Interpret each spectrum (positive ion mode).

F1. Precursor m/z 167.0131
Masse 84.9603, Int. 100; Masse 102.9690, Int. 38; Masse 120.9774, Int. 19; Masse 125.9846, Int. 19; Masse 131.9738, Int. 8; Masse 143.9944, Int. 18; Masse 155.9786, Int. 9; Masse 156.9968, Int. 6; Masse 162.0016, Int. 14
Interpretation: Likely inorganic or metal-containing ion. Estimated probability 0.80. Retention time: 11.0 min.

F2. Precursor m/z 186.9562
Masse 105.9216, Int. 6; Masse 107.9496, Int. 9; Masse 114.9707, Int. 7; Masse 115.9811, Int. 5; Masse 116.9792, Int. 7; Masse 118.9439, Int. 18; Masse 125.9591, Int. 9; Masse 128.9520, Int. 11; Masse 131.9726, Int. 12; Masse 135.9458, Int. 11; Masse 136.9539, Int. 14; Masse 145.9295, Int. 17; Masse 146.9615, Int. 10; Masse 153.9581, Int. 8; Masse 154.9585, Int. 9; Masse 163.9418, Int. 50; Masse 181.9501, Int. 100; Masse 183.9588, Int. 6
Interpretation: Likely inorganic or metal-containing ion. Estimated probability 0.80. Retention time: 11.2 min.

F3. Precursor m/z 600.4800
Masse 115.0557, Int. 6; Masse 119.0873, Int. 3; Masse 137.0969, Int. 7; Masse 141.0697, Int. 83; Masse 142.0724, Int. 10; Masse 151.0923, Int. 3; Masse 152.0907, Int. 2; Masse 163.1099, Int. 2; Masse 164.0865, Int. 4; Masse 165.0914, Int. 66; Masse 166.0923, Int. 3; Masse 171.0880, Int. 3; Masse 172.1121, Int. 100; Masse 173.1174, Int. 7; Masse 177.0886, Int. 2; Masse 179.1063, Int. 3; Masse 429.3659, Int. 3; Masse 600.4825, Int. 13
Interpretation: Small ions: 172.1121 C12H14N+, 165.0914 C10H13O2+, 141.0697 C11H9+. Retention time: 11.7 min.

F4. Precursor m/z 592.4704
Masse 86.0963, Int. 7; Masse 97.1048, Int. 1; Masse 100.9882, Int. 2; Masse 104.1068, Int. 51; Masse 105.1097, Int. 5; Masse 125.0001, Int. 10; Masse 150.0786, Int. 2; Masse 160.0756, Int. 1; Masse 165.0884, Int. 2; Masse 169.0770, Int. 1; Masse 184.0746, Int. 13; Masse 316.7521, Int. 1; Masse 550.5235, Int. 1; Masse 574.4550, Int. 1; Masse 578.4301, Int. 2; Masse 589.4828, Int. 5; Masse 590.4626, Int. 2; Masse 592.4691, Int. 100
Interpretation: Tentatively the lipid LPC O-24:1 (C32H66NO6P, [M+H]+). A better scan would help confirm this. Estimated probability 0.69. Retention time: 12.2 min.
Assigned peaks: 86.0963: C5H12N+ | 104.1068: C5H14NO+ | 125.0001: C2H6O4P+

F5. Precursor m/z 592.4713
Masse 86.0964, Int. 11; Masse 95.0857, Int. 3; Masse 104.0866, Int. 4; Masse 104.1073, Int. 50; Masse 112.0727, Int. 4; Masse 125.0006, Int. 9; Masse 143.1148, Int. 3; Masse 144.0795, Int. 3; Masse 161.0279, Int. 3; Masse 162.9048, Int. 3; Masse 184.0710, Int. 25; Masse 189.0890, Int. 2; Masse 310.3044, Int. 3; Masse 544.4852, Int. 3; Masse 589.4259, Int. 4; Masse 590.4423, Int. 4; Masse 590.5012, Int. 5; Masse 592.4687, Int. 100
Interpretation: Likely the lipid LPC O-24:1 (C32H66NO6P, [M+H]+). Estimated probability 0.75. Retention time: 12.2 min.
Assigned peaks: 86.0964: C5H12N+ | 95.0857: C7H11+ | 104.1073: C5H14NO+ | 592.4687: C32H67NO6P+ (precursor)

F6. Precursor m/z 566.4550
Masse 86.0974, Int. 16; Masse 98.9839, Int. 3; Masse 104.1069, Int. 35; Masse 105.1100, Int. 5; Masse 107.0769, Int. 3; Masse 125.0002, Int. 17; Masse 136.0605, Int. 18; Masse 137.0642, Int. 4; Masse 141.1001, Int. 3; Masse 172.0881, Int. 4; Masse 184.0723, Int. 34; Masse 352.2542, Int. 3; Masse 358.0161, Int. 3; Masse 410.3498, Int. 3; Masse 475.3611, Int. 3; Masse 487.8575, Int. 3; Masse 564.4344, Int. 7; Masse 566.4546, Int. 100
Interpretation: C30H65NO6P+; most likely C30H64NO6P as [M+H]+. No structure assigned. Estimated probability 0.74. Retention time: 11.6 min.
Assigned peaks: 98.9839: H4O4P+ | 104.1069: C5H14NO+ | 125.0002: C2H6O4P+ | 184.0723: C5H15NO4P+ | 566.4546: C30H65NO6P+ (precursor)

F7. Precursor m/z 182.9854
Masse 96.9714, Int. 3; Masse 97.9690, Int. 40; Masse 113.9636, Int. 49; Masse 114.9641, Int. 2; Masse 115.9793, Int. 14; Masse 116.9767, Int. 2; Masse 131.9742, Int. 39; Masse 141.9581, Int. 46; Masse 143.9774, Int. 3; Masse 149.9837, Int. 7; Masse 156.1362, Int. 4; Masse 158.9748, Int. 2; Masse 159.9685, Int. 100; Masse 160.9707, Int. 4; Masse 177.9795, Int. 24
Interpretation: Likely inorganic or metal-containing ion. Estimated probability 0.80. Retention time: 11.0 min.

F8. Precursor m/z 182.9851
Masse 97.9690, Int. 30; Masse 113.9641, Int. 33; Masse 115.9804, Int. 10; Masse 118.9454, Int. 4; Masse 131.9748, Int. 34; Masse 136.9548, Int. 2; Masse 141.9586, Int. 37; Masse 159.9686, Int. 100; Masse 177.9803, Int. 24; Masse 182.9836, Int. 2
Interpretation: Likely inorganic or metal-containing ion. Estimated probability 0.80. Retention time: 11.0 min.

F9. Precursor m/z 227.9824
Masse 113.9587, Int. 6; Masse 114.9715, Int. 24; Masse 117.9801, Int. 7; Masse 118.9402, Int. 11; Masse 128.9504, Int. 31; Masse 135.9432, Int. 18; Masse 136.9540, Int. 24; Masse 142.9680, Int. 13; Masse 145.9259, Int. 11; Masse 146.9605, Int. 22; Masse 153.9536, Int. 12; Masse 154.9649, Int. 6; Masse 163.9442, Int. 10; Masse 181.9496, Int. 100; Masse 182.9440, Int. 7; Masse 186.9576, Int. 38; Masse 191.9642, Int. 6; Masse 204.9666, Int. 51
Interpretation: Likely inorganic or metal-containing ion. Estimated probability 0.80. Retention time: 11.0 min.

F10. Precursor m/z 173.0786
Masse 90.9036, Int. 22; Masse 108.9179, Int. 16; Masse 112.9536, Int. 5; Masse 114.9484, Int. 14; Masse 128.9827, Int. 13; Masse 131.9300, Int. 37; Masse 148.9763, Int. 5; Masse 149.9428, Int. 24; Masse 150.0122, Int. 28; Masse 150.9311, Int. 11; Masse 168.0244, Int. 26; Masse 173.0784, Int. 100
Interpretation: Best ion formula, uncertain: C6H14NaO4+. A better scan would help confirm this. Some main peaks are unassigned, so the spectrum may be mixed. Retention time: 11.2 min.

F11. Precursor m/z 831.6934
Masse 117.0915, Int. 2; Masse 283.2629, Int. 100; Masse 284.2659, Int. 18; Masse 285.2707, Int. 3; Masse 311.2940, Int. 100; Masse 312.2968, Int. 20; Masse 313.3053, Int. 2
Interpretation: Best ion formula, uncertain: C48H95O10+. This ion alone may not settle the call. Estimated probability 0.65. Retention time: 11.8 min.
Assigned peaks: 283.2629: C18H35O2+ | 311.2940: C20H39O2+

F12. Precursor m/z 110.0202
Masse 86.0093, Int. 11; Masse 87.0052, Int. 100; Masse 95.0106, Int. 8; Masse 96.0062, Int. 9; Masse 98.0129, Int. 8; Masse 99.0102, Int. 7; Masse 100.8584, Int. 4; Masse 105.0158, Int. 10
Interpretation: Reads as magnesium adduct ion (MgC2H4N3O+). A better scan would help confirm this. Estimated probability 0.90. Retention time: 11.0 min.

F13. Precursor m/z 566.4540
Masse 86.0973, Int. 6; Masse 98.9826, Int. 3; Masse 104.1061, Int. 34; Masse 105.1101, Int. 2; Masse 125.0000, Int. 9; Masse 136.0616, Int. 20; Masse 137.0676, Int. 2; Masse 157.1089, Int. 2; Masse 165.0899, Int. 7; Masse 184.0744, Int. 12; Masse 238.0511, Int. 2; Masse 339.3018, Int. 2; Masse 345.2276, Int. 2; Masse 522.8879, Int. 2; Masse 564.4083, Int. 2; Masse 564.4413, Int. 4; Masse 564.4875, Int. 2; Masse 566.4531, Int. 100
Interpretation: Tentatively the lipid LPC O-22:0 (C30H64NO6P, [M+H]+). Estimated probability 0.62. Retention time: 11.6 min.
Assigned peaks: 104.1061: C5H14NO+ | 125.0000: C2H6O4P+ | 165.0899: C10H13O2+ | 566.4531: C30H65NO6P+ (precursor)

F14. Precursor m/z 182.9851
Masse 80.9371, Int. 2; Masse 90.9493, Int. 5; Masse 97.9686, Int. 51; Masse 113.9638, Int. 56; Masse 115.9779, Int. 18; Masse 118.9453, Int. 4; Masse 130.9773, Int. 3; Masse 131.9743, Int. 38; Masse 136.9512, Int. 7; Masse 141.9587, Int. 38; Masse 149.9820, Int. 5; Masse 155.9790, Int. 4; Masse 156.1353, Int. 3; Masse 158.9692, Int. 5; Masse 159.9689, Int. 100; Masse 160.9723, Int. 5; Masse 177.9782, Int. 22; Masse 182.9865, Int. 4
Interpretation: Likely inorganic or metal-containing ion. Estimated probability 0.80. Retention time: 11.0 min.

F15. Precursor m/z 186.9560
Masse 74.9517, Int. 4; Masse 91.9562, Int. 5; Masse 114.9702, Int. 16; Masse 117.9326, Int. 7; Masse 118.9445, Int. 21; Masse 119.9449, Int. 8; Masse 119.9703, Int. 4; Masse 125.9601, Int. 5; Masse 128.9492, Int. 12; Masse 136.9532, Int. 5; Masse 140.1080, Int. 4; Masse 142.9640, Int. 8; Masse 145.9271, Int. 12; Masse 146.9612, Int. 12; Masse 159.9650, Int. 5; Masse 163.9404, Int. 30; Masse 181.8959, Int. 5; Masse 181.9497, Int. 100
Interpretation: Likely inorganic or metal-containing ion. Estimated probability 0.80. Retention time: 11.1 min.

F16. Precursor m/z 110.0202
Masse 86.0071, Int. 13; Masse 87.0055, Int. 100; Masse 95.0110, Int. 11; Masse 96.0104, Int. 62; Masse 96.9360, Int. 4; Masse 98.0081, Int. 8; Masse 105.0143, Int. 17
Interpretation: Reads as magnesium adduct ion (MgC2H4N3O+). A better scan would help confirm this. Estimated probability 0.90. Retention time: 11.1 min.

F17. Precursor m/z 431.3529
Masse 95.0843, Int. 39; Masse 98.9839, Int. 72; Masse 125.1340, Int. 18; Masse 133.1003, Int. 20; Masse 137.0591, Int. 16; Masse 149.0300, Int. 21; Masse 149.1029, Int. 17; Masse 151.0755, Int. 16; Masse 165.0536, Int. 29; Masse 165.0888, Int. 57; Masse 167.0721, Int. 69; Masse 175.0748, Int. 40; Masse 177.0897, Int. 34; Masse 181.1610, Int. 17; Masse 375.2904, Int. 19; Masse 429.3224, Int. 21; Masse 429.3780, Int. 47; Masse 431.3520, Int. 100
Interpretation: Best ion formula, uncertain: C28H47O3+. A better scan would help confirm this. Some main peaks are unassigned, so the spectrum may be mixed. Retention time: 12.0 min.

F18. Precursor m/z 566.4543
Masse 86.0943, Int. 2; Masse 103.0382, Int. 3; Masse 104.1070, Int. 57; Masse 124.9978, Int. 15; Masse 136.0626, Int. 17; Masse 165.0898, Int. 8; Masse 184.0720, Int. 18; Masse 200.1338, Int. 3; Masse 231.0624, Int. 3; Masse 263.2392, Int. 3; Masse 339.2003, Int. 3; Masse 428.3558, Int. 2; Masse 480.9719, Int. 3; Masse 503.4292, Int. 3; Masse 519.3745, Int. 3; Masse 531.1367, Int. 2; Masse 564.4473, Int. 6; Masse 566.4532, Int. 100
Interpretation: C30H65NO6P+; most likely C30H64NO6P as [M+H]+. No structure assigned. Estimated probability 0.86. Retention time: 11.6 min.
Assigned peaks: 103.0382: C4H7O3+ | 104.1070: C5H14NO+ | 165.0898: C10H13O2+ | 184.0720: C5H15NO4P+ | 566.4532: C30H65NO6P+ (precursor)

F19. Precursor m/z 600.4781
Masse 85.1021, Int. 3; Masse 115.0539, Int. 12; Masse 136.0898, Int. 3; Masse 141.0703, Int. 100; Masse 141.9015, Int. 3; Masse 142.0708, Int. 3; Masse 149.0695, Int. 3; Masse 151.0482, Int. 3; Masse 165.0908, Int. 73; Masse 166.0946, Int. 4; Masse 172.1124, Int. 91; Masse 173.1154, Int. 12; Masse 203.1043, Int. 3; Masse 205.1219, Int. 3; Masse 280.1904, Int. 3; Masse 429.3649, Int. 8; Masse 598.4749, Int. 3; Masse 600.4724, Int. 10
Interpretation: Small ions: 172.1124 C12H14N+, 141.0703 C11H9+, 115.0539 C9H7+. Retention time: 11.7 min.

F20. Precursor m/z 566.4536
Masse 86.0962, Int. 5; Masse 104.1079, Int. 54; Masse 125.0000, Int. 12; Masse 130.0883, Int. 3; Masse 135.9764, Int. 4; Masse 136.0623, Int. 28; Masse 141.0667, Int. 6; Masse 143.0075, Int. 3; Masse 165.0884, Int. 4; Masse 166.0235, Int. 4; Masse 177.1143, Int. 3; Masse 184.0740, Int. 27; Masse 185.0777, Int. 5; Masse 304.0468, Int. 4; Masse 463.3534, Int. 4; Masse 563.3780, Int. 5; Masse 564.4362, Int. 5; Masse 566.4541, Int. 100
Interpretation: Ion formula C30H65NO6P+; adduct and structure open. Retention time: 11.6 min.

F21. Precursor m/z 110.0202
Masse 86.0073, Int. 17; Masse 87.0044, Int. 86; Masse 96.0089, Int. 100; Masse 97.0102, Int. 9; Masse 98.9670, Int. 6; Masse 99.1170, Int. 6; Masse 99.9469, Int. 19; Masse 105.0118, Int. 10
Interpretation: Reads as magnesium adduct ion (MgC2H4N3O+). A better scan would help confirm this. Estimated probability 0.90. Retention time: 11.1 min.

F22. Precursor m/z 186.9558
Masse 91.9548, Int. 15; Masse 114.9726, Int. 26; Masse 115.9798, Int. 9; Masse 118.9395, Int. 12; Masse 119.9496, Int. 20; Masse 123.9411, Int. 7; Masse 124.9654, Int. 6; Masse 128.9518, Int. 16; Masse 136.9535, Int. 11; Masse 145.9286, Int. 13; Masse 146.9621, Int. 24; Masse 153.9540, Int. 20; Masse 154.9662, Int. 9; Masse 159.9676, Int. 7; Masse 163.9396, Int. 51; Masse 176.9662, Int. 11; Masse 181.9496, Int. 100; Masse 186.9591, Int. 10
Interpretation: Likely inorganic or metal-containing ion. Estimated probability 0.80. Retention time: 11.1 min.

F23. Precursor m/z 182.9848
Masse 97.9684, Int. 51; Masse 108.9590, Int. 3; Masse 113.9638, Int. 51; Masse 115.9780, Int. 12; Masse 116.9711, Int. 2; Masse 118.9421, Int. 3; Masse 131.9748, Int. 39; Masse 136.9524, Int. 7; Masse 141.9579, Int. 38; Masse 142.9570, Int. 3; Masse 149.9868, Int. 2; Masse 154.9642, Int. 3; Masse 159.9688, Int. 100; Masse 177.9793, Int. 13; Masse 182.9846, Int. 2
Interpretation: Likely inorganic or metal-containing ion. Estimated probability 0.80. Retention time: 11.0 min.

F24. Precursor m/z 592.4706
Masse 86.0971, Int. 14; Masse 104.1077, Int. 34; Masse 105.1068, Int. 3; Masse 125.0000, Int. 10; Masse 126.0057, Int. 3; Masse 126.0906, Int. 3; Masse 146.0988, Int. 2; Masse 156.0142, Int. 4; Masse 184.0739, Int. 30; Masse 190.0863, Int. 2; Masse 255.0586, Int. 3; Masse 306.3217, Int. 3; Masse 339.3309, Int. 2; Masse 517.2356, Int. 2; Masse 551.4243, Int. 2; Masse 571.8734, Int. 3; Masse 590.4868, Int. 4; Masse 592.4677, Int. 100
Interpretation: Tentatively the lipid LPC O-24:1 (C32H66NO6P, [M+H]+). A better scan would help confirm this. Estimated probability 0.69. Retention time: 12.2 min.
Assigned peaks: 86.0971: C5H12N+ | 104.1077: C5H14NO+ | 125.0000: C2H6O4P+ | 126.0906: C7H12NO+ | 184.0739: C5H15NO4P+ | 190.0863: C11H12NO2+ | 592.4677: C32H67NO6P+ (precursor)

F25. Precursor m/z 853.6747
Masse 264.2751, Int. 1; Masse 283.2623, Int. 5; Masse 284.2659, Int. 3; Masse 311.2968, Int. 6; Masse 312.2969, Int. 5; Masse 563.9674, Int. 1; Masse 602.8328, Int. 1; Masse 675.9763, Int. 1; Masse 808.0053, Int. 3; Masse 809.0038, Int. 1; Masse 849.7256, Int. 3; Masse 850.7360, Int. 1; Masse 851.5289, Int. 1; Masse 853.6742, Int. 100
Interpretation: Best ion formula, uncertain: C48H94NaO10+. This ion alone may not settle the call. Retention time: 11.7 min.

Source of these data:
Sample origin: Homo sapiens
MS platform: maXis
Study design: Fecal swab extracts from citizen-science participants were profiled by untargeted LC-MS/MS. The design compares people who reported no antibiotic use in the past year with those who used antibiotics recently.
Run details: method: RP C18 LC-MS/MS positive, maXis qTOF; material: feces (swab extract); extract: 90% ethanol
Dataset: AMG 500 antibiotics 09222016
